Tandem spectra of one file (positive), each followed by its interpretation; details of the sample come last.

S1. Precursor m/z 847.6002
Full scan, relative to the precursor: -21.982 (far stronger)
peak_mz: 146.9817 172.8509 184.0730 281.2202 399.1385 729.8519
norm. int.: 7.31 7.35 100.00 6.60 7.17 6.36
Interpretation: Composition C47H86NNaO8P+; not identified further. Class: Glycerophospholipids. The selected precursor is its M+1 isotope peak. Confidence 0.94. tR 13.9 min. Energy setting: 30.

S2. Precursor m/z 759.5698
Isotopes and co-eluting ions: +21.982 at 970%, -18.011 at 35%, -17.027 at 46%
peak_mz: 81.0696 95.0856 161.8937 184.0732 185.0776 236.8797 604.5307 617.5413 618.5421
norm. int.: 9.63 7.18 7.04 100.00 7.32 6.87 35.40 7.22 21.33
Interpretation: Fragments with one fitting formula: 95.0856 C7H11+, 81.0696 C6H9+. tR 13.9 min. Energy setting: 30.

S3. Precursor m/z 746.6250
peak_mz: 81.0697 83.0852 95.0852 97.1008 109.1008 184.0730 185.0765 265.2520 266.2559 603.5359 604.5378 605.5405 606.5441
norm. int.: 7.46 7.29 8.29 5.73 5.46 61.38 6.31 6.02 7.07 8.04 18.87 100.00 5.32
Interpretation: Fragments with one fitting formula: 109.1008 C8H13+, 97.1008 C7H13+, 95.0852 C7H11+, 83.0852 C6H11+, 81.0697 C6H9+. The spectrum may be mixed. tR 13.9 min. Energy setting: 30.

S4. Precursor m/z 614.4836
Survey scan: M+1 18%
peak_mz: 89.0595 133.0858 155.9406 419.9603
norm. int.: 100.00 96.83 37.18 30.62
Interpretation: Tentatively CCCCCCCCCCCCCOCCOCCOCCOCCOCCOCCOCCOCCOCCO or a related isomer (C31H64O10, [M+NH4]+). Confidence 0.51. tR 13.9 min. Energy setting: 30.
Candidates for C31H64O10 [M+NH4]+, with the chance of each: CCCCCCCCCCCCCOCCOCCOCCOCCOCCOCCOCCOCCOCCO 0.28; none of these 0.72
Assigned peaks: 89.0595 C4H9O2+; 133.0858 C6H13O3+

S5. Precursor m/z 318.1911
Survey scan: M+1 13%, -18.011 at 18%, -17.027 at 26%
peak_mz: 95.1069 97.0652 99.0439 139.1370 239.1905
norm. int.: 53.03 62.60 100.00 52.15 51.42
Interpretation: Best ion formula, uncertain: C15H28NO6+. Confidence 0.71. tR 13.9 min. Energy setting: 30.
Assigned peaks: 97.0652 C6H9O+; 99.0439 C5H7O2+

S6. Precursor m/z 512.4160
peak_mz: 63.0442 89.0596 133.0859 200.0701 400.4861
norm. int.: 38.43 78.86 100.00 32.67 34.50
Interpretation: Tentatively Dodecylheptaglycol, CCCCCCCCCCCCOCCOCCOCCOCCOCCOCCOCCO or a related isomer (C26H54O8, [M+NH4]+). Confidence 0.51. tR 13.9 min. Energy setting: 30.
Candidates for C26H54O8 [M+NH4]+, with the chance of each: Dodecylheptaglycol, CCCCCCCCCCCCOCCOCCOCCOCCOCCOCCOCCO 0.40; CCCCCCOCCOCCOCCOCCOCCOCCOCCOCCCCCC 0.06; CCCCCCCOCCOCCOCCOCCOCCOCCOCCOCCCCC 0.04; none of these 0.50
Assigned peaks: 63.0442 C2H7O2+; 89.0596 C4H9O2+; 133.0859 C6H13O3+

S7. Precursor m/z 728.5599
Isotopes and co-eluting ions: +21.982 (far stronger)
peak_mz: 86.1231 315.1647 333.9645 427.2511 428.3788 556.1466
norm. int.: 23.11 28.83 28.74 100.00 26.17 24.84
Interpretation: Best ion formula, uncertain: C41H79NO7P+. This scan alone may not settle the call. tR 13.9 min. Energy setting: 30.

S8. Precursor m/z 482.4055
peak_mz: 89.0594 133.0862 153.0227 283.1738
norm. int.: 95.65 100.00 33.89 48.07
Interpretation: Likely formula C25H52O7 ([M+NH4]+, ion C25H56NO7+). Class: Organooxygen compounds. This scan alone may not settle the call. Confidence 0.92. tR 13.9 min. Energy setting: 30.
Candidates for C25H52O7 [M+NH4]+, with the chance of each: CCCCCCCCCCCCCOCCOCCOCCOCCOCCOCCO 0.30; CCCCCCCCCCCC(C)OCCOCCOCCOCCOCCOCCO (in silico) 0.04; CC(C)CCCCCCCCCCOCCOCCOCCOCCOCCOCCO 0.03; none of these 0.63
Assigned peaks: 283.1738 C12H27O7+

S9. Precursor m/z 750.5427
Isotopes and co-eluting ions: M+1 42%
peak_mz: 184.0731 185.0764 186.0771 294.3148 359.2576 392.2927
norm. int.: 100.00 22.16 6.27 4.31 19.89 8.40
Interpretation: Best ion formula, uncertain: C43H77NO7P+. Class: Glycerophospholipids. Confidence 0.82. tR 14.0 min. Energy setting: 30.
Assigned peaks: 184.0731 C5H15NO4P+; 294.3148 C20H40N+; 359.2576 C23H35O3+; 392.2927 C20H43NO4P+

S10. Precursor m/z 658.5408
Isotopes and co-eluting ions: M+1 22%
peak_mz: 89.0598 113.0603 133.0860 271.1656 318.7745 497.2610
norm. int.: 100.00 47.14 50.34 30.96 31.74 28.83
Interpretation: Best ion formula, uncertain: C41H72NO5+. tR 14.0 min. Energy setting: 30.
Assigned peaks: 113.0603 C6H9O2+

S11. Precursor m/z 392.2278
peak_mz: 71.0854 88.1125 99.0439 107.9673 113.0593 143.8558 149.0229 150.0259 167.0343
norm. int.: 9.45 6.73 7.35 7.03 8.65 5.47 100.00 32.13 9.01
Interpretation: Best ion formula, uncertain: C18H34NO8+. This spectrum alone may not be enough to confirm it. Confidence 0.64. The spectrum may be mixed. tR 14.0 min. Energy setting: 30.
Assigned peaks: 71.0854 C5H11+; 88.1125 C5H14N+; 99.0439 C5H7O2+; 113.0593 C6H9O2+; 149.0229 C8H5O3+; 167.0343 C8H7O4+

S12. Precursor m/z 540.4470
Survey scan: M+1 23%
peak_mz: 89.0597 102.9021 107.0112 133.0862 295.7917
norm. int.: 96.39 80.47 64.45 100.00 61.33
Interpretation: Likely formula C28H58O8 ([M+NH4]+, ion C28H62NO8+). Much of the strong signal is not assigned to this ion. tR 14.0 min. Energy setting: 30.

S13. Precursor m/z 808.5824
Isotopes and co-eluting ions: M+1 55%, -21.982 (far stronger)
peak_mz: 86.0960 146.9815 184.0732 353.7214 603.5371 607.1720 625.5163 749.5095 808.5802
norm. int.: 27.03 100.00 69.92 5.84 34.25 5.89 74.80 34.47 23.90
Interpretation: Likely formula C44H84NO8P ([M+Na]+, ion C44H84NNaO8P+). Class: Glycerophospholipids. Confidence 0.71. tR 14.0 min. Energy setting: 30.
Assigned peaks: 86.0960 C5H12N+; 146.9815 C2H5NaO4P+; 603.5371 C42H69NO+•; 749.5095 C41H75NaO8P+ (C3H9N lost); 808.5802 precursor

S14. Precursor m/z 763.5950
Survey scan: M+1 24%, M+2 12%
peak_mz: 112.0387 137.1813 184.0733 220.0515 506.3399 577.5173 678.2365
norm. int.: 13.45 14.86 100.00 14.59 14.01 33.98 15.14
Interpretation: Likely formula C41H80NO8P ([M+NH4]+, ion C41H84N2O8P+). Confidence 0.74. tR 14.0 min. Energy setting: 30.
Assigned peaks: 112.0387 C5H6NO2+; 184.0733 C5H15NO4P+; 577.5173 C37H69O4+

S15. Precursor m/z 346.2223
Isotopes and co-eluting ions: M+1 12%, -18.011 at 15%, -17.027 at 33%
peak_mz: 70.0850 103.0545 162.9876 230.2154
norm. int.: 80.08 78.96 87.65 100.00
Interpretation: Best ion formula, uncertain: C17H32NO6+. This scan alone may not settle the call. Much of the strong signal is not assigned to this ion. tR 14.0 min. Energy setting: 30.

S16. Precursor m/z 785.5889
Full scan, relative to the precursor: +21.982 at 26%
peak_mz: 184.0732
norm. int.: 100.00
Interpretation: A weak lead: PC 36:3, C44H82NO8P, [M+H]+. The selected precursor is its M+1 isotope peak. Confidence 0.70. tR 14.0 min. Energy setting: 30.

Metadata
Organism or sample type: Caenorhabditis elegans
Acquired on: Thermo Orbitrap ID-X Tribrid
Method: positive mode lipidomics, C18
Genotype: wild type
Time: day 1 adult
Material: whole worms (day 1 adults)
Medium: NGM plates with OP50, 51 mM NaCl
Sample: sample source: C.Elegans tissue
Project: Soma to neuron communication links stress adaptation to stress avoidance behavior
